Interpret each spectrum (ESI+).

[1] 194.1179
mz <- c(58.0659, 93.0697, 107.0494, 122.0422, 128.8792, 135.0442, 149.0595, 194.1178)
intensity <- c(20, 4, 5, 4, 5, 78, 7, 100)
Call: Losses from the precursor: C3H9N to 135.0442. Tentatively (4-carboxyphenyl)methyl-trimethylazanium, C[N+](C)(C)Cc1ccc(C(=O)O)cc1 (C11H16NO2, [M]+). Estimated probability 0.57. Retention 9.6 min.
Candidates for C11H16NO2 [M]+, with the chance of each: (4-carboxyphenyl)methyl-trimethylazanium, C[N+](C)(C)Cc1ccc(C(=O)O)cc1 57%; (3-carboxyphenyl)methyl-trimethylazanium, C[N+](C)(C)Cc1cccc(C(=O)O)c1 6%; other 37%

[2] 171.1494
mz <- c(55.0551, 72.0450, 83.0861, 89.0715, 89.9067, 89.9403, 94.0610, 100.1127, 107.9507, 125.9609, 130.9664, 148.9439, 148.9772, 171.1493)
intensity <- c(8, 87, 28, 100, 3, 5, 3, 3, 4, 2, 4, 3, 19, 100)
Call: Assigned ions: 89.0715 C3H9N2O+, 72.0450 C3H6NO+. Ion C9H19N2O+, likely [M+H]+ of C9H18N2O; structure open. Estimated probability 0.89. Retention 9.6 min.
Candidates for C9H18N2O [M+H]+, with the chance of each: 3-Cyclohexyl-1,1-dimethylurea, CN(C)C(=O)NC1CCCCC1 14%; other 86%

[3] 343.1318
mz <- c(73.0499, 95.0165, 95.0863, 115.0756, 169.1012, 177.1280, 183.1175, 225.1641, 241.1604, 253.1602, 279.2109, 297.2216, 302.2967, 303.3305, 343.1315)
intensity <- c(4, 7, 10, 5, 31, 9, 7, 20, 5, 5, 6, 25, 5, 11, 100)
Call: Fragments with one fitting formula: 115.0756 C6H11O2+, 95.0863 C7H11+. Formula: undetermined. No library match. Retention 9.6 min.

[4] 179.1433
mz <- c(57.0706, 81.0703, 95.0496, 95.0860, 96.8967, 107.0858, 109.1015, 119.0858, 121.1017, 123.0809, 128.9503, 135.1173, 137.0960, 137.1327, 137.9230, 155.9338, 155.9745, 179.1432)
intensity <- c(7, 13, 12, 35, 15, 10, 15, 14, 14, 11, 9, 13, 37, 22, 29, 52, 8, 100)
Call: Losses from the precursor: C2H2O to 137.1327, C3H6 to 137.0960, C4H8 to 123.0809. Ion C12H19O+, likely [M+H]+ of C12H18O; structure open. Estimated probability 0.73. Retention 9.8 min.

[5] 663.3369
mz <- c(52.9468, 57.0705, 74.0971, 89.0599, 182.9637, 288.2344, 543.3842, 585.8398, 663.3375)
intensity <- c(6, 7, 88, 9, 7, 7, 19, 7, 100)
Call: Fragments with one fitting formula: 89.0599 C4H9O2+, 74.0971 C4H12N+, 57.0705 C4H9+. Formula: undetermined. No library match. Retention 9.9 min.

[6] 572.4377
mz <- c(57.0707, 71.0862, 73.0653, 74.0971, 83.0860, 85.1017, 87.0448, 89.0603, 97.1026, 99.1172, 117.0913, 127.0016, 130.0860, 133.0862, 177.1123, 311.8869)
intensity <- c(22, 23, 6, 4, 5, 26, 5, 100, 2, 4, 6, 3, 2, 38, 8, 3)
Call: Tentatively CCCCCCCCCCOCCOCCOCCOCCOCCOCCOCCOCCOCCO or a related isomer (C28H58O10, [M+NH4]+). Class: Organooxygen compounds. Estimated probability 0.53. Retention 9.9 min.
Candidates for C28H58O10 [M+NH4]+, with the chance of each: CCCCCCCCCCOCCOCCOCCOCCOCCOCCOCCOCCOCCO 53%; CC(C)CCCCCCCOCCOCCOCCOCCOCCOCCOCCOCCOCCO 4%; other 43%

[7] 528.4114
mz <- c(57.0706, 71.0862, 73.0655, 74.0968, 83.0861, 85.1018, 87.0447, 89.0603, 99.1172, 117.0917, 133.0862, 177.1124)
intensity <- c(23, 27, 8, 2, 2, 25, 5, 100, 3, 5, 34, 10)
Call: Peaks explained: 133.0862 C6H13O3+, 89.0603 C4H9O2+, 71.0862 C5H11+. Likely CCCCCCCCCCOCCOCCOCCOCCOCCOCCOCCOCCO or a close isomer (C26H54O9, [M+NH4]+). Class: Organooxygen compounds. Estimated probability 0.71. Retention 9.9 min.
Candidates for C26H54O9 [M+NH4]+, with the chance of each: CCCCCCCCCCOCCOCCOCCOCCOCCOCCOCCOCCO 71%; other 29%

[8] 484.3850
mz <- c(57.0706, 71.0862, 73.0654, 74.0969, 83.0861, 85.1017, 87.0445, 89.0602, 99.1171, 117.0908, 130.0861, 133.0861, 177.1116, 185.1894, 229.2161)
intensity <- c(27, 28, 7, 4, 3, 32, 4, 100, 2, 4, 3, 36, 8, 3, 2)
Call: Fragments: 133.0861 C6H13O3+, 89.0602 C4H9O2+, 85.1017 C6H13+, 71.0862 C5H11+. Tentatively CCCCCCCCCCOCCOCCOCCOCCOCCOCCOCCO or a related isomer (C24H50O8, [M+NH4]+). Class: Organooxygen compounds. Estimated probability 0.67. Retention 9.9 min.
Candidates for C24H50O8 [M+NH4]+, with the chance of each: CCCCCCCCCCOCCOCCOCCOCCOCCOCCOCCO 67%; other 33%

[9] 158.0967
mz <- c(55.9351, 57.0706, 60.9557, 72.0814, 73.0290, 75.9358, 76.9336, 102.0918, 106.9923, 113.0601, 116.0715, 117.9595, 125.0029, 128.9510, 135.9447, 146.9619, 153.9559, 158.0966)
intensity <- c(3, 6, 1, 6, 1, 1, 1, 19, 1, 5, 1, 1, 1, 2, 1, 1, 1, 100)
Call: Tentative composition C11H12N+. May be an in-source fragment. Retention 9.9 min.

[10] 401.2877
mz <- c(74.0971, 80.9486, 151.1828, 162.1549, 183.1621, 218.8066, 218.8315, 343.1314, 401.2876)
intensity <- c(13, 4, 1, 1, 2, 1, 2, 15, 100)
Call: Ion formula C20H42NaO6+; adduct and structure open. Another ion of the same compound would help confirm this. Retention 9.9 min.

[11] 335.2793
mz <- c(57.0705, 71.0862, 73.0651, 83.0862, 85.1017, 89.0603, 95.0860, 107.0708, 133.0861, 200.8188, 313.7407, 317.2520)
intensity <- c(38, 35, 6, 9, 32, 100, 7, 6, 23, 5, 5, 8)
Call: Tentatively 2-[2-[2-(2-decoxyethoxy)ethoxy]ethoxy]ethanol, CCCCCCCCCCOCCOCCOCCOCCO or a related isomer (C18H38O5, [M+H]+). Class: Organooxygen compounds. Estimated probability 0.68. Retention 10.0 min.
Candidates for C18H38O5 [M+H]+, with the chance of each: 2-[2-[2-(2-decoxyethoxy)ethoxy]ethoxy]ethanol, CCCCCCCCCCOCCOCCOCCOCCO 68%; other 32%

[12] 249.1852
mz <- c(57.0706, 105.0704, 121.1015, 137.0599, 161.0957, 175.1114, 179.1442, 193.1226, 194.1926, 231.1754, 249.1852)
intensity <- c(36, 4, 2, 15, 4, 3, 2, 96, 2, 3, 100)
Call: Losses from the precursor: C4H8 to 193.1226. Main product ions: 193.1226 C12H17O2+, 57.0706 C4H9+. [M+H]+ of C16H24O2, probably 3',5'-Bis(tert-butyl)-4'-hydroxyacetophenone, CC(=O)c1cc(C(C)(C)C)c(O)c(C(C)(C)C)c1. Estimated probability 0.76. Retention 10.0 min.
Candidates for C16H24O2 [M+H]+, with the chance of each: 3',5'-Bis(tert-butyl)-4'-hydroxyacetophenone, CC(=O)c1cc(C(C)(C)C)c(O)c(C(C)(C)C)c1 76%; 1-(3,5-ditert-butyl-2-hydroxyphenyl)ethanone, CC(=O)c1cc(C(C)(C)C)cc(C(C)(C)C)c1O 3%; 7-tert-butyl-2,2,8-trimethyl-3,4-dihydrochromen-6-ol, Cc1c2c(cc(O)c1C(C)(C)C)CCC(C)(C)O2 3%; other 18%

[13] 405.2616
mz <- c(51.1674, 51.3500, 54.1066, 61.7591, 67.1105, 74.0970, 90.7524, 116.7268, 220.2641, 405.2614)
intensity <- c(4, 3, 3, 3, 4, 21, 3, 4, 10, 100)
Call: Ion formula C22H38NaO5+; adduct and structure open. Another ion of the same compound would help confirm this. Retention 10.1 min.

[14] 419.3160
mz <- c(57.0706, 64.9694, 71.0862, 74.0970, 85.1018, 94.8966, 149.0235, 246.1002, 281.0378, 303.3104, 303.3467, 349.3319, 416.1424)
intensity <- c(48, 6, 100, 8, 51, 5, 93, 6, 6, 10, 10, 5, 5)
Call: Ion C26H43O4+, likely [M+H]+ of C26H42O4; structure open. Class: Benzene and substituted derivatives. Estimated probability 0.96. Retention 10.1 min.
Candidates for C26H42O4 [M+H]+, with the chance of each: Diisononyl phthalate, CC(C)CCCCCCOC(=O)c1ccccc1C(=O)OCCCCCCC(C)C 30%; Bis(3,5,5-trimethylhexyl) phthalate, CC(CCOC(=O)c1ccccc1C(=O)OCCC(C)CC(C)(C)C)CC(C)(C)C 5%; bis(2,4-dimethylheptyl) benzene-1,2-dicarboxylate, CCCC(C)CC(C)COC(=O)c1ccccc1C(=O)OCC(C)CC(C)CCC 3%; other 62%

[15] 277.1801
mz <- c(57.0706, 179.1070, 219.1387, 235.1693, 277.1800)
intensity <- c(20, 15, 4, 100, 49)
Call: Losses from the precursor: C2H2O to 235.1693. Tentatively (2,6-ditert-butyl-4-formylphenyl) acetate, CC(=O)Oc1c(C(C)(C)C)cc(C=O)cc1C(C)(C)C or a related isomer (C17H24O3, [M+H]+). Estimated probability 0.51. Retention 10.1 min.
Candidates for C17H24O3 [M+H]+, with the chance of each: (2,6-ditert-butyl-4-formylphenyl) acetate, CC(=O)Oc1c(C(C)(C)C)cc(C=O)cc1C(C)(C)C 38%; (2,4-ditert-butyl-6-formylphenyl) acetate, CC(=O)Oc1c(C=O)cc(C(C)(C)C)cc1C(C)(C)C 5%; (3,6-ditert-butyl-2-formylphenyl) acetate, CC(=O)Oc1c(C(C)(C)C)ccc(C(C)(C)C)c1C=O 3%; CC(=O)OC=C1C=C(C(C)(C)C)C(=O)C(C(C)(C)C)=C1 3%; other 51%

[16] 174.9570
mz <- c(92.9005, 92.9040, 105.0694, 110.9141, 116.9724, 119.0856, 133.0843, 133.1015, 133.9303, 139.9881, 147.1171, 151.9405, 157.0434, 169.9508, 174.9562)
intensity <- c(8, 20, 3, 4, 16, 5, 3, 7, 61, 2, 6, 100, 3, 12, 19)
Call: Likely inorganic or metal-containing ion. Estimated probability 0.80. Retention 10.1 min.

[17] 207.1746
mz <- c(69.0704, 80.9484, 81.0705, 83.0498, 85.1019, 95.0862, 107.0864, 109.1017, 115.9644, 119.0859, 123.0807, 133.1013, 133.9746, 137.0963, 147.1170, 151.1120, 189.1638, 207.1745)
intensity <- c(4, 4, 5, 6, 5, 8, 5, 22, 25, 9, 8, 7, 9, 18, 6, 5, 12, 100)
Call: Losses from the precursor: H2O to 189.1638, C4H8 to 151.1120. Ion C14H23O+, likely [M+H]+ of C14H22O; structure open. Estimated probability 0.75. Retention 10.1 min.

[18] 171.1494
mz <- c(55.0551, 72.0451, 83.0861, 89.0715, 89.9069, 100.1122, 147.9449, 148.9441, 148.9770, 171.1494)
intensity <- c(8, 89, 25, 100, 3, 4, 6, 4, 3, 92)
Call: Ion C9H19N2O+, likely [M+H]+ of C9H18N2O; structure open. Estimated probability 0.89. Retention 10.1 min.
Candidates for C9H18N2O [M+H]+, with the chance of each: 3-Cyclohexyl-1,1-dimethylurea, CN(C)C(=O)NC1CCCCC1 14%; other 86%

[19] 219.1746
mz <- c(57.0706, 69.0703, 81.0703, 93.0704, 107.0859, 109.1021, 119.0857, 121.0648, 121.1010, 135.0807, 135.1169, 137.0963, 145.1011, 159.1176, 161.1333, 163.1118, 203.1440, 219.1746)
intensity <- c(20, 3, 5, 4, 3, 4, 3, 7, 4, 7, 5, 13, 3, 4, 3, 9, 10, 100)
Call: Losses from the precursor: C4H8 to 163.1118. Ion C15H23O+, likely [M+H]+ of C15H22O; structure open. Estimated probability 0.85. Retention 10.1 min.
Candidates for C15H22O [M+H]+, with the chance of each: Nootkatone, C=C(C)C1CCC2=CC(=O)CC(C)C2(C)C1 19%; CC(C)(C)C=CC1=CC(=O)C2CC1C2(C)C 4%; other 77%

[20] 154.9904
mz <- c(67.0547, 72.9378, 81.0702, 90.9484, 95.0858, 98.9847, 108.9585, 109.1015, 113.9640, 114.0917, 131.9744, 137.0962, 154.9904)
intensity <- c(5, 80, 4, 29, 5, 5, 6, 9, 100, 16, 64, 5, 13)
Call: Likely inorganic or metal-containing ion. Estimated probability 0.80. Retention 10.2 min.

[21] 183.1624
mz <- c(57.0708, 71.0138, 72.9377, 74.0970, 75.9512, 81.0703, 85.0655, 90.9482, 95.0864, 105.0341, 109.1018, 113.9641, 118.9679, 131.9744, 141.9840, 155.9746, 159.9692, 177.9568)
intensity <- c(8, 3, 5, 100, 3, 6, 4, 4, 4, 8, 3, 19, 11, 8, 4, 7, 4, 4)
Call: Fragments with one fitting formula: 74.0970 C4H12N+. Formula: undetermined. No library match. Retention 10.3 min.

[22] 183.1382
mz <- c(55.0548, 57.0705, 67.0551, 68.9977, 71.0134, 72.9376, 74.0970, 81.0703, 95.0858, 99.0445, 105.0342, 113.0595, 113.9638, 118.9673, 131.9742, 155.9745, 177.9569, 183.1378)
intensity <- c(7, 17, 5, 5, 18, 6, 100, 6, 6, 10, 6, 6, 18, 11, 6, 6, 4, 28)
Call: Tentative composition C11H19O2+. Much of the strong signal is not assigned to this ion. Retention 10.3 min.

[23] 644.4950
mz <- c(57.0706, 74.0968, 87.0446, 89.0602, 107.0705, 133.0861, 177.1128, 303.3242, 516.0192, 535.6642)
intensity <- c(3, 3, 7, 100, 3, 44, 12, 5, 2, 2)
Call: Tentatively CCCCCCCCCCCCOCCOCCOCCOCCOCCOCCOCCOCCOCCOCCO or a related isomer (C32H66O11, [M+NH4]+). Class: Organooxygen compounds. Estimated probability 0.65. Retention 10.3 min.
Candidates for C32H66O11 [M+NH4]+, with the chance of each: CCCCCCCCCCCCOCCOCCOCCOCCOCCOCCOCCOCCOCCOCCO 65%; other 35%

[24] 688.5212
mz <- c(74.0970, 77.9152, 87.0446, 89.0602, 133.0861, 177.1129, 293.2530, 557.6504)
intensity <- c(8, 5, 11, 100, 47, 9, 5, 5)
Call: Ion C34H74NO12+, likely [M+NH4]+ of C34H70O12; structure open. Class: Organooxygen compounds. Estimated probability 0.86. Retention 10.3 min.
Candidates for C34H70O12 [M+NH4]+, with the chance of each: CCCCCCCCCCCCOCCOCCOCCOCCOCCOCCOCCOCCOCCOCCOCCO 36%; CCCCCCCCCCC(C)OCCOCCOCCOCCOCCOCCOCCOCCOCCOCCOCCO (in silico) 4%; other 60%

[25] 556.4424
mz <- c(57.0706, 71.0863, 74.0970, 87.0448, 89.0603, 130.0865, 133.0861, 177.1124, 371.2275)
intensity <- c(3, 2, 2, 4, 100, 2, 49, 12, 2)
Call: Likely Octaethylene glycol monododecyl ether, CCCCCCCCCCCCOCCOCCOCCOCCOCCOCCOCCOCCO or a close isomer (C28H58O9, [M+NH4]+). Class: Organooxygen compounds. Estimated probability 0.71. Retention 10.4 min.
Candidates for C28H58O9 [M+NH4]+, with the chance of each: Octaethylene glycol monododecyl ether, CCCCCCCCCCCCOCCOCCOCCOCCOCCOCCOCCOCCO 71%; other 29%

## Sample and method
Instrument: Q Exactive HF
Run type: blank
Method: LC-MS/MS positive mode, Q Exactive HF
Project: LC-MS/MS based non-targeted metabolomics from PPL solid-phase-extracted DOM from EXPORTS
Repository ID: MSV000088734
